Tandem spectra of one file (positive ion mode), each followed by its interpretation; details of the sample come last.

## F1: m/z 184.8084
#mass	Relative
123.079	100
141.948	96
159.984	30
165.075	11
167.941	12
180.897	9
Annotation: Likely inorganic or metal-containing ion. RT = 181 s

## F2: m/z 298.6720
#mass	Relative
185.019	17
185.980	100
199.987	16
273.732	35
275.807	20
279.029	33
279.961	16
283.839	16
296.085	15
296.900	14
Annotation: Likely inorganic or metal-containing ion. RT = 1101 s

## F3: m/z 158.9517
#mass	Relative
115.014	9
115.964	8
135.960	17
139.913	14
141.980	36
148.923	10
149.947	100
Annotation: Likely inorganic or metal-containing ion. RT = 1115 s

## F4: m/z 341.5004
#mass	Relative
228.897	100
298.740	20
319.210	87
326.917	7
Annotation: Likely inorganic or metal-containing ion. RT = 1164 s

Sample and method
Organism: Fungi
Instrument: amaZon X
Preparation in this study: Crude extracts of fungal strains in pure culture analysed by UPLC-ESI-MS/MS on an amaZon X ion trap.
Setting: root endosphere isolate
Material: crude extract of pure fungal culture
Method: UPLC-ESI-MS/MS, amaZon X
Project: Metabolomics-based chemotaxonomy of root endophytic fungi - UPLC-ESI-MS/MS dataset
Keywords: Endophytes, Fungi
Repository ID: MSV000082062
